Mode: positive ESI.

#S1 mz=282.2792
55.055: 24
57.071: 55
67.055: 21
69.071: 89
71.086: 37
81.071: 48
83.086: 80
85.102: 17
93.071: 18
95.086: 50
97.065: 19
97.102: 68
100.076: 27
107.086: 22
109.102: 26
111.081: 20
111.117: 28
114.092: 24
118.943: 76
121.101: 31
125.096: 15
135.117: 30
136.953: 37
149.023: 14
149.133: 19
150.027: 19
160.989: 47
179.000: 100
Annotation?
Small ions: 125.096 C8H13O+, 114.092 C6H12NO+, 111.117 C8H15+, 111.081 C7H11O+, 109.102 C8H13+, 100.076 C5H10NO+, 97.102 C7H13+, 97.065 C6H9O+, 95.086 C7H11+, 85.102 C6H13+, 83.086 C6H11+, 81.071 C6H9+, 71.086 C5H11+, 69.071 C5H9+, 67.055 C5H7+. No confident formula. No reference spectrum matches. It comes off at 51.0 min.

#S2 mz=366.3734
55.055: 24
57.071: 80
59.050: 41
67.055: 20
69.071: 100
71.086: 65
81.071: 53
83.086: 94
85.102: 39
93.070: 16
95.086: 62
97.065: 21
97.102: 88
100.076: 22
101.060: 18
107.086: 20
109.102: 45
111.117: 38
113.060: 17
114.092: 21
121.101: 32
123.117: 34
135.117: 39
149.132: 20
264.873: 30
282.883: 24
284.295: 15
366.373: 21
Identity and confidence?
Small ions: 135.117 C10H15+, 123.117 C9H15+, 121.101 C9H13+, 114.092 C6H12NO+, 113.060 C6H9O2+, 111.117 C8H15+, 109.102 C8H13+, 107.086 C8H11+, 101.060 C5H9O2+, 100.076 C5H10NO+, 97.102 C7H13+, 97.065 C6H9O+, 95.086 C7H11+, 93.070 C7H9+, 85.102 C6H13+, 83.086 C6H11+, 81.071 C6H9+, 71.086 C5H11+, 69.071 C5H9+, 67.055 C5H7+, 59.050 C3H7O+. No confident formula. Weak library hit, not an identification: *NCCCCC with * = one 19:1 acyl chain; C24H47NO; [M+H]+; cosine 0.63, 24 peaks. It comes off at 51.0 min.

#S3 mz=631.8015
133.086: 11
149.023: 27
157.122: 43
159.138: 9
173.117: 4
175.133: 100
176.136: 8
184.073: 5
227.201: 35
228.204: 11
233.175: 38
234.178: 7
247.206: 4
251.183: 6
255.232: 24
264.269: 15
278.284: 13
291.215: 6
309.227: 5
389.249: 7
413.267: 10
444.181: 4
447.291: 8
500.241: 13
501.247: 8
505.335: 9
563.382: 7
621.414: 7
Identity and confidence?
Small ions: 159.138 C9H19O2+. No confident formula. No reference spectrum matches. It comes off at 51.0 min.

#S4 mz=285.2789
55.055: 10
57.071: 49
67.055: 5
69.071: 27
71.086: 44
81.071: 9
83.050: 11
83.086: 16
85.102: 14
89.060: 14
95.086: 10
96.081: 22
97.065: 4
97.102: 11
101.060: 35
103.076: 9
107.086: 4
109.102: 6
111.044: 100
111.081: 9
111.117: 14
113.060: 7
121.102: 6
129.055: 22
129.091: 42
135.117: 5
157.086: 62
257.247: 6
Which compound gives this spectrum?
Small ions: 129.091 C7H13O2+, 111.117 C8H15+, 103.076 C5H11O2+, 101.060 C5H9O2+, 97.102 C7H13+, 89.060 C4H9O2+, 85.102 C6H13+, 83.086 C6H11+, 83.050 C5H7O+, 81.071 C6H9+, 71.086 C5H11+, 69.071 C5H9+. No confident formula. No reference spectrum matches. It comes off at 51.0 min.

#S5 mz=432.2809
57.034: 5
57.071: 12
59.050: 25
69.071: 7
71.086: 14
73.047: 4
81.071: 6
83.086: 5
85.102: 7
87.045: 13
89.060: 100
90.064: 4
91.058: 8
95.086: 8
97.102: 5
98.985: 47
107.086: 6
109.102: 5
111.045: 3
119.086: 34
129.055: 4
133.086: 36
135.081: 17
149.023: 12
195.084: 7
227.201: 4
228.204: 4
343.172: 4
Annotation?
Small ions: 119.086 C9H11+, 109.102 C8H13+, 107.086 C8H11+, 97.102 C7H13+, 95.086 C7H11+, 89.060 C4H9O2+, 87.045 C4H7O2+, 85.102 C6H13+, 83.086 C6H11+, 81.071 C6H9+, 71.086 C5H11+, 69.071 C5H9+, 59.050 C3H7O+. No confident formula. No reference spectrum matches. It comes off at 51.0 min.

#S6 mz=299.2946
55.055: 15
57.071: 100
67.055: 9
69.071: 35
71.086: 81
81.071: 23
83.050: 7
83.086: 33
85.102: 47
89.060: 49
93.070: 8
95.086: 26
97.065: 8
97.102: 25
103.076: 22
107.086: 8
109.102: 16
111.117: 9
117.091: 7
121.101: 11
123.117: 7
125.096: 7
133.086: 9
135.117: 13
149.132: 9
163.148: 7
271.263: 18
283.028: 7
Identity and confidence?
Small ions: 117.091 C6H13O2+, 111.117 C8H15+, 103.076 C5H11O2+, 97.102 C7H13+, 97.065 C6H9O+, 95.086 C7H11+, 93.070 C7H9+, 89.060 C4H9O2+, 85.102 C6H13+, 83.086 C6H11+, 83.050 C5H7O+, 81.071 C6H9+, 71.086 C5H11+, 69.071 C5H9+, 67.055 C5H7+. No confident formula. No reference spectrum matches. It comes off at 51.1 min.

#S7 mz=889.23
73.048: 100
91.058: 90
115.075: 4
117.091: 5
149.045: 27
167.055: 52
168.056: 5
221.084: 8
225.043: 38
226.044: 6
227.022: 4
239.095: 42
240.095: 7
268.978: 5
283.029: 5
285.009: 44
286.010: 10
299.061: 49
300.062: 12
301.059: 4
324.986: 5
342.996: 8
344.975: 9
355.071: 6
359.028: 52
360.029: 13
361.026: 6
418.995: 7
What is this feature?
Likely siloxane background ion. Estimated probability 0.95. It comes off at 51.1 min.

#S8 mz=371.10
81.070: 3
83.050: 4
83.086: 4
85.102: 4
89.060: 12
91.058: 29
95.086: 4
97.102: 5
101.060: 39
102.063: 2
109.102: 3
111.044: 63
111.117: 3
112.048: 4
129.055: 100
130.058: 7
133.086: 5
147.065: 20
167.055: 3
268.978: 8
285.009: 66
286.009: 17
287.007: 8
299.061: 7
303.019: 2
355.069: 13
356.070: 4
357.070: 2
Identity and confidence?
Small ions: 129.055 C6H9O3+, 111.044 C6H7O2+, 101.060 C5H9O2+, 97.102 C7H13+, 89.060 C4H9O2+. No confident formula. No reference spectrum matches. It comes off at 51.1 min.

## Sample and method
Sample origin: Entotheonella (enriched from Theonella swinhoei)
MS platform: Q Exactive
Data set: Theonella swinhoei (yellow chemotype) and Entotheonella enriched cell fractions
